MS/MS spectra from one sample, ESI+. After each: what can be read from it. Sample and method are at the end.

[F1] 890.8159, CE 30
m/z 95.085 | 218 = C7H11+ / 97.101 | 219 = C7H13+ / 109.101 | 200 = C8H13+ / 111.117 | 115 = C8H15+ / 113.096 | 102 = C7H13O+ / 121.102 | 106 = C9H13+ / 149.133 | 133 = C11H17+ / 175.930 | 96 / 287.056 | 92 / 350.831 | 122 / 548.369 | 96 / 577.523 | 315 / 589.524 | 221 / 591.533 | 540 = C38H71O4+ / 603.533 | 338 = C39H71O4+ / 604.551 | 150 = C35H74NO6+ / 605.547 | 999.
Best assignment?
The ion is C56H108NO6+. Class: Glycerolipids. Confidence 1.00. The spectrum may be mixed. RT 1307 s.

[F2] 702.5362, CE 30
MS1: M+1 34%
m/z 89.060 | 840 = C4H9O2+ / 133.086 | 999 = C6H13O3+ / 177.112 | 193 = C8H17O4+ / 338.859 | 120 / 389.411 | 136 / 697.774 | 143.
Identity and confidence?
Likely formula C35H72O12 ([M+NH4]+, ion C35H76NO12+). Class: Organooxygen compounds. Confidence 0.83. RT 1305 s.
Possible structures for C35H72O12 [M+NH4]+ (probability): 46% CCCCCCCCCCCCCOCCOCCOCCOCCOCCOCCOCCOCCOCCOCCOCCO | 4% CC(C)CCCCCCCCCCOCCOCCOCCOCCOCCOCCOCCOCCOCCOCCOCCO | 50% none of these

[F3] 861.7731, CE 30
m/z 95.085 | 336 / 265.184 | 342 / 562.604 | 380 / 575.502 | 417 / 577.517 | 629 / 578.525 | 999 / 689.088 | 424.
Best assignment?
Best ion formula, uncertain: C54H102NO6+. RT 1306 s.

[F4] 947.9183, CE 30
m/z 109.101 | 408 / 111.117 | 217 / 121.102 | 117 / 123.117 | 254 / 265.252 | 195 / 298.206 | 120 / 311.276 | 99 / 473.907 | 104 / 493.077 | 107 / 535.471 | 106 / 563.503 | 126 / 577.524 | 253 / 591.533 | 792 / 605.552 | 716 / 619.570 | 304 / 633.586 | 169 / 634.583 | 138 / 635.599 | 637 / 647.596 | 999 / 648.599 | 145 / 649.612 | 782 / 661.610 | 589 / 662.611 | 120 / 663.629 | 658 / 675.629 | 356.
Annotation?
Low-mass fragments fit 123.117 C9H15+, 111.117 C8H15+, 109.101 C8H13+. The spectrum may be mixed. RT 1307 s.

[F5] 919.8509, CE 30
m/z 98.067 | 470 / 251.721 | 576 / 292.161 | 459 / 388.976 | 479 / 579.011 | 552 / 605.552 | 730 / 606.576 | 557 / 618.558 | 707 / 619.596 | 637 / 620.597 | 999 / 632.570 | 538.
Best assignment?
The ion is C58H112NO6+. The selected precursor is its M+1 isotope peak. The spectrum may be mixed. RT 1307 s.

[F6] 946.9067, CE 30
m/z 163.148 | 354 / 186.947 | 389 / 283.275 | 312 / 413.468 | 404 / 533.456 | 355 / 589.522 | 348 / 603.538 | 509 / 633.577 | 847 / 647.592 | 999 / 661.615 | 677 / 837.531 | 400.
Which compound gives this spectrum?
Best ion formula, uncertain: C61H118NO5+. The selected precursor is its M+2 isotope peak. The spectrum may be mixed. RT 1307 s.

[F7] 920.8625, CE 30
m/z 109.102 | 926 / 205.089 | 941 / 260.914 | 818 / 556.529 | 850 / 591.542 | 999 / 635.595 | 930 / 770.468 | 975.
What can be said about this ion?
Best ion formula, uncertain: C58H114NO6+. The spectrum may be mixed. RT 1307 s.

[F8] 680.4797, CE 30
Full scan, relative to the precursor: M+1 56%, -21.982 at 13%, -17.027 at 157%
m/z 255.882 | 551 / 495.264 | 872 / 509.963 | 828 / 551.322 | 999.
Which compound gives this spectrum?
The ion is C42H67NO4P+. This ion alone may not settle the call. Some main peaks are unassigned, so the spectrum may be mixed. RT 1307 s.

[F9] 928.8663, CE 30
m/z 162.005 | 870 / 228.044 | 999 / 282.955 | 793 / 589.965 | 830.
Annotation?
Best ion formula, uncertain: C60H114NO5+. This scan alone may not settle the call. Some main peaks are unassigned, so the spectrum may be mixed. The spectrum may be mixed. RT 1306 s.

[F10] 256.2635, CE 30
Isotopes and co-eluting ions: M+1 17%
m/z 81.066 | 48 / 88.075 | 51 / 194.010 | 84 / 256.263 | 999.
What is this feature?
Best ion formula, uncertain: C16H34NO+. RT 1308 s.

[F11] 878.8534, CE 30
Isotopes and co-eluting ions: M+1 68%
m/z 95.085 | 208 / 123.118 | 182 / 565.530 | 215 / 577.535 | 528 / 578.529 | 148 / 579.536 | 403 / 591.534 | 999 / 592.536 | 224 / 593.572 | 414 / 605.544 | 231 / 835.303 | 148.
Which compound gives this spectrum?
Best ion formula, uncertain: C56H112NO5+. Some main peaks are unassigned, so the spectrum may be mixed. RT 1306 s.

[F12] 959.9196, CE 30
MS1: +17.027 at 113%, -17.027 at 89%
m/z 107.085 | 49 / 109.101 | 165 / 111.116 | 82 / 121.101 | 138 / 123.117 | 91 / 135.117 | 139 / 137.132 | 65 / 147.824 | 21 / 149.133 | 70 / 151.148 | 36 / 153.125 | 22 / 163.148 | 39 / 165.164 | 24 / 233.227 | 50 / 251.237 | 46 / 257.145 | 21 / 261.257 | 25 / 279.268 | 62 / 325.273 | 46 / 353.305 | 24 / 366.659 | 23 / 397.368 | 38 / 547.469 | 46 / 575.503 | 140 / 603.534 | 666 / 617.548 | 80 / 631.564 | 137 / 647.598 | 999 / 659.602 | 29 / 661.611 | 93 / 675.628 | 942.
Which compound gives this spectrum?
Low-mass fragments fit 149.133 C11H17+, 137.132 C10H17+, 123.117 C9H15+, 121.101 C9H13+, 111.116 C8H15+, 109.101 C8H13+. RT 1306 s.

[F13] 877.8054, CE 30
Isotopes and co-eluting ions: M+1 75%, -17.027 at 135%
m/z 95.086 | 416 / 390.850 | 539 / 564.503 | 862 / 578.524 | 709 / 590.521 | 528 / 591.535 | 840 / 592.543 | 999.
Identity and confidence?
The ion is C55H106NO6+. The selected precursor is its M+1 isotope peak. RT 1307 s.

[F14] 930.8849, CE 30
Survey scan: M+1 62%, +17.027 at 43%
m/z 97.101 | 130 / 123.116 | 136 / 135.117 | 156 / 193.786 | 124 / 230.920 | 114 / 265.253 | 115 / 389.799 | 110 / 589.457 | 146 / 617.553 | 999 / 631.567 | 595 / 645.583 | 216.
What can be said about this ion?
Best ion formula, uncertain: C60H116NO5+. RT 1308 s.

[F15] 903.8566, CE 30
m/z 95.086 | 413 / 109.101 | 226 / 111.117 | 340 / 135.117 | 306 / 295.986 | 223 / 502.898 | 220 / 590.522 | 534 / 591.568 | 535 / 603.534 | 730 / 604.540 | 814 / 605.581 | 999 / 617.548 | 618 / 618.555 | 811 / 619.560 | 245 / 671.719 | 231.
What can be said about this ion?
Best ion formula, uncertain: C58H112NO5+. The selected precursor is its M+1 isotope peak. Confidence 0.75. The spectrum may be mixed. RT 1307 s.

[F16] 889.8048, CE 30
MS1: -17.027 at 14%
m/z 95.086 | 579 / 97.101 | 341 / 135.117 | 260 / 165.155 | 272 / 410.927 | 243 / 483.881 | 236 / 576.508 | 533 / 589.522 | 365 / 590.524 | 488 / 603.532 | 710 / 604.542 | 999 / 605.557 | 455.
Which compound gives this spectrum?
The ion is C56H106NO6+. The selected precursor is its M+1 isotope peak. RT 1307 s.

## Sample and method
Source: Caenorhabditis elegans
MS platform: Thermo Orbitrap ID-X Tribrid
Medium: NGM plates with OP50, 51 mM NaCl
Genotype: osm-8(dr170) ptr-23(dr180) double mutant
Material: whole worms (day 1 adults)
Time: day 1 adult
Method: positive mode lipidomics, C18
Sample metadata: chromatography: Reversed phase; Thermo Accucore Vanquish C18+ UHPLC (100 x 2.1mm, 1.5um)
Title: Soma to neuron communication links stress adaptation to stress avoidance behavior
